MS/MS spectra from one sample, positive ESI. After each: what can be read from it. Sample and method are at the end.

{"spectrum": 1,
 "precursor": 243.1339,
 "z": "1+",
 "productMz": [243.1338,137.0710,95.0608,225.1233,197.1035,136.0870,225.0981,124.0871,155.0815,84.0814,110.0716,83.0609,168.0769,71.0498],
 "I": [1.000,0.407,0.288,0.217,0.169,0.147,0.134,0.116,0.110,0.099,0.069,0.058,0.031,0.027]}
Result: Tentative composition C11H19N2O4+. Confidence 0.88. Eluted at 1.7 min.
Assigned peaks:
- 243.1338: C11H19N2O4+ (precursor)
- 225.1233: C11H17N2O3+ (loss of H2O)
- 155.0815: C7H11N2O2+ (loss of C4H8O2)
- 137.0710: C7H9N2O+
- 95.0608: C5H7N2+
- 84.0814: C5H10N+
- 83.0609: C4H7N2+
- 71.0498: C4H7O+

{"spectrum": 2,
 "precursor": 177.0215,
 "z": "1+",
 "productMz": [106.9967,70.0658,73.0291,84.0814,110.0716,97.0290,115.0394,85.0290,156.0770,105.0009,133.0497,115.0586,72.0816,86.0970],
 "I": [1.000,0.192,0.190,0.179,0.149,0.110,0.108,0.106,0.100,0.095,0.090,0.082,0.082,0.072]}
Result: Small ions: 115.0394 C5H7O3+, 97.0290 C5H5O2+, 85.0290 C4H5O2+, 73.0291 C3H5O2+. Eluted at 1.6 min.

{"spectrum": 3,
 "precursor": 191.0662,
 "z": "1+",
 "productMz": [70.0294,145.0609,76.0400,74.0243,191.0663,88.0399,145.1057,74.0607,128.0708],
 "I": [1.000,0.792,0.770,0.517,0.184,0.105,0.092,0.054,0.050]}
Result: Tentatively H-ASP(GLY-OH)-OH, NC(CC(=O)NCC(=O)O)C(=O)O (C6H10N2O5, [M+H]+). Confidence 0.56. Eluted at 1.5 min.
Assigned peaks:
- 191.0663: C6H11N2O5+ (precursor)
- 145.0609: C5H9N2O3+ (loss of CH2O2)
- 88.0399: C3H6NO2+
- 76.0400: C2H6NO2+
- 74.0607: C3H8NO+
- 74.0243: C2H4NO2+
- 70.0294: C3H4NO+
Possible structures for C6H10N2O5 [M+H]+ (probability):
- 0.56 H-ASP(GLY-OH)-OH, NC(CC(=O)NCC(=O)O)C(=O)O
- 0.08 NC(CC(=O)O)C(=O)NCC(=O)O
- 0.36 not listed

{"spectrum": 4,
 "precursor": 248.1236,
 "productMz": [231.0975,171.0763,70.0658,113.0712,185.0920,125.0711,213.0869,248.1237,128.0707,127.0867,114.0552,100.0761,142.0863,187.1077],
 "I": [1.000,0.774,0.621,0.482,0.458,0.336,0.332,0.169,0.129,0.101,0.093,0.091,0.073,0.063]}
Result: Tentatively CC(NC(CCCNC(N)=O)C(=O)O)C(=O)O or a related isomer (C9H17N3O5, [M+H]+). Class: Carboxylic acids and derivatives. Confidence 0.59. Eluted at 1.2 min.
Assigned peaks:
- 248.1237: C9H18N3O5+ (precursor)
- 231.0975: C9H15N2O5+ (loss of NH3)
- 213.0869: C9H13N2O4+ (loss of H2O + NH3)
- 187.1077: C8H15N2O3+ (loss of CH3NO2)
- 185.0920: C8H13N2O3+ (loss of CH5NO2)
- 171.0763: C7H11N2O3+ (loss of C2H7NO2)
- 142.0863: C7H12NO2+
- 128.0707: C6H10NO2+
- 127.0867: C6H11N2O+
- 125.0711: C6H9N2O+
- 114.0552: C5H8NO2+
- 113.0712: C5H9N2O+
- 100.0761: C5H10NO+
- 70.0658: C4H8N+

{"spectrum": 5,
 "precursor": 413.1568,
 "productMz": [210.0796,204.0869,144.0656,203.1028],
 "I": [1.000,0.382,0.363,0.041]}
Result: Small ions: 144.0656 C6H10NO3+. Eluted at 1.3 min.

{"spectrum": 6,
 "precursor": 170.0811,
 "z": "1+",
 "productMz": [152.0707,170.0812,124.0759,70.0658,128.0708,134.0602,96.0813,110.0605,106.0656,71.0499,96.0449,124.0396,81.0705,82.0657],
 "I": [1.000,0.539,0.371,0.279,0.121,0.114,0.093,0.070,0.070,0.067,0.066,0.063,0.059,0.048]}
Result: Composition C8H12NO3+; not identified further. A better scan would help confirm this. Confidence 0.98. Eluted at 1.6 min.
Assigned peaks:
- 170.0812: C8H12NO3+ (precursor)
- 152.0707: C8H10NO2+ (loss of H2O)
- 134.0602: C8H8NO+ (loss of 2 H2O)
- 128.0708: C6H10NO2+ (loss of C2H2O)
- 124.0759: C7H10NO+ (loss of CH2O2)
- 124.0396: C6H6NO2+ (loss of C2H6O)
- 110.0605: C6H8NO+ (loss of C2H4O2)
- 106.0656: C7H8N+ (loss of CH2O2 + H2O)
- 96.0813: C6H10N+ (loss of C2H2O3)
- 96.0449: C5H6NO+ (loss of C3H6O2)
- 82.0657: C5H8N+ (loss of C3H4O3)
- 81.0705: C6H9+ (loss of C2H3NO3)
- 71.0499: C4H7O+ (loss of C4H5NO2)
- 70.0658: C4H8N+

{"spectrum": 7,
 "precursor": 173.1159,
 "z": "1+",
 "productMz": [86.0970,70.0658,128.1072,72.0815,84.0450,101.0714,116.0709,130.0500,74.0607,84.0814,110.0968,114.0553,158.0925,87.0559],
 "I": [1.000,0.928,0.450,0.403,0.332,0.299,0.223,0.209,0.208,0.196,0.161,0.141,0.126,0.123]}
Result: Small ions: 158.0925 C6H12N3O2+, 128.1072 C7H14NO+, 116.0709 C5H10NO2+, 114.0553 C5H8NO2+, 110.0968 C7H12N+, 101.0714 C4H9N2O+. Eluted at 1.7 min.

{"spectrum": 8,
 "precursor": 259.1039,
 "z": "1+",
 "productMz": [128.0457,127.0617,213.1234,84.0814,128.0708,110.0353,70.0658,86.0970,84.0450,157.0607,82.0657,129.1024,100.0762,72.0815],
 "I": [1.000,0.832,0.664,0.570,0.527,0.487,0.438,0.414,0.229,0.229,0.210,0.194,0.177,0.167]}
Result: Tentatively Acadesine, NC(=O)c1ncn(C2OC(CO)C(O)C2O)c1N (C9H14N4O5, [M+H]+). Confidence 0.58. Eluted at 2.0 min.
Assigned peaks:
- 157.0607: C6H9N2O3+
- 129.1024: C6H13N2O+
- 128.0708: C6H10NO2+
- 128.0457: C4H6N3O2+
- 127.0617: C4H7N4O+
- 110.0353: C4H4N3O+
- 100.0762: C5H10NO+
- 86.0970: C5H12N+
- 84.0814: C5H10N+
- 84.0450: C4H6NO+
- 82.0657: C5H8N+
- 72.0815: C4H10N+
- 70.0658: C4H8N+
Possible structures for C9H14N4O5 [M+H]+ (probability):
- 0.58 Acadesine, NC(=O)c1ncn(C2OC(CO)C(O)C2O)c1N
- 0.42 not listed

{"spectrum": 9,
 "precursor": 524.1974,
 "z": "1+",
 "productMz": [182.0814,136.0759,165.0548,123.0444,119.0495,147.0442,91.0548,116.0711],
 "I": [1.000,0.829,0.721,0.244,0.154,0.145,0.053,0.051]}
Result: Small ions: 136.0759 C8H10NO+, 123.0444 C7H7O2+, 116.0711 C5H10NO2+, 91.0548 C7H7+. Possible markers: 136.0759 (tyrosine immonium). Eluted at 2.0 min.

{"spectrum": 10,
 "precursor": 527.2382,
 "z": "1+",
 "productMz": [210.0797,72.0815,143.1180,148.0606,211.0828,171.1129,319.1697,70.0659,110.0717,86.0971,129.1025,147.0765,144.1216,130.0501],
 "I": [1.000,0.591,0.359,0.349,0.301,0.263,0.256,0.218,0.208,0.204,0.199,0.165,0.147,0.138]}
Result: Small ions: 171.1129 C8H15N2O2+, 148.0606 C5H10NO4+, 147.0765 C5H11N2O3+, 143.1180 C7H15N2O+, 130.0501 C5H8NO3+, 129.1025 C6H13N2O+, 110.0717 C5H8N3+, 86.0971 C5H12N+. Possible markers: 110.0717 (histidine immonium), 86.0971 (leucine or isoleucine immonium). Eluted at 1.3 min.

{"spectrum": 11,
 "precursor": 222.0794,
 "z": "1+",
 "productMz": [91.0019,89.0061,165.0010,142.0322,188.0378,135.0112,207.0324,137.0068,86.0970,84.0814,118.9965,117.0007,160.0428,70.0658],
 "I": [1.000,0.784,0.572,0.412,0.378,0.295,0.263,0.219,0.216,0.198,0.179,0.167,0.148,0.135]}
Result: Small ions: 86.0970 C5H12N+, 84.0814 C5H10N+. Possible markers: 86.0970 (leucine or isoleucine immonium), 84.0814 (lysine or pipecolate immonium). Eluted at 1.9 min.

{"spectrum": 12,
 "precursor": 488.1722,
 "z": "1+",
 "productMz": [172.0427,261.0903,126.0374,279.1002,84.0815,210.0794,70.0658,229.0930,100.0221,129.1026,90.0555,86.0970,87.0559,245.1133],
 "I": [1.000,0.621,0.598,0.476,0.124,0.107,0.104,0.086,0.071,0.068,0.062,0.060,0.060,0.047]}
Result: Small ions: 129.1026 C6H13N2O+, 90.0555 C3H8NO2+, 87.0559 C3H7N2O+, 86.0970 C5H12N+, 70.0658 C4H8N+. Eluted at 1.7 min.

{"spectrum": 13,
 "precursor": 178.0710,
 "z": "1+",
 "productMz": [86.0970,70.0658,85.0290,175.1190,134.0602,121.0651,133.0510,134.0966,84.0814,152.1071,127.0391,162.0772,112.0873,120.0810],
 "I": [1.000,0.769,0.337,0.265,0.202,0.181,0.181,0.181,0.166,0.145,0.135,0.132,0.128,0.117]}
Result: C6H12NO5+; most likely C6H11NO5 as [M+H]+. No structure assigned. Confidence 0.80. Eluted at 1.9 min.
Assigned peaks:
- 85.0290: C4H5O2+ (loss of C2H7NO3)
- 70.0658: C4H8N+

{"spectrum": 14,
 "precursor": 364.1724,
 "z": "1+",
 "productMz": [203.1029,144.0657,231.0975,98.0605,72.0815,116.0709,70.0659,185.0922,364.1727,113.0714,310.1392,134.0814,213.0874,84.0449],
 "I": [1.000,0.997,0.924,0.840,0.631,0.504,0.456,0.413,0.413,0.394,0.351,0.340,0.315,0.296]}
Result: Small ions: 144.0657 C6H10NO3+, 134.0814 C5H12NO3+, 116.0709 C5H10NO2+, 113.0714 C5H9N2O+, 98.0605 C5H8NO+, 84.0449 C4H6NO+, 72.0815 C4H10N+. Possible markers: 84.0449 (glutamate or glutamine fragment). Eluted at 2.0 min.

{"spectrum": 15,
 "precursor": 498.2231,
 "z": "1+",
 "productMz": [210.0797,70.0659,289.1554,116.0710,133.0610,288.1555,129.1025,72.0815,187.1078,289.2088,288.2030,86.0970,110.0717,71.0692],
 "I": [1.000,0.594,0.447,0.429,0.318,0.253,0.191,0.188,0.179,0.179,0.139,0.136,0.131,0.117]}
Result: Small ions: 129.1025 C6H13N2O+, 116.0710 C5H10NO2+, 110.0717 C5H8N3+, 86.0970 C5H12N+. Eluted at 1.3 min.

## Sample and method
Species: Streptomyces clavuligerus
Strain: ATCC 27064
Dataset: Streptomyces clavuligerus Lab
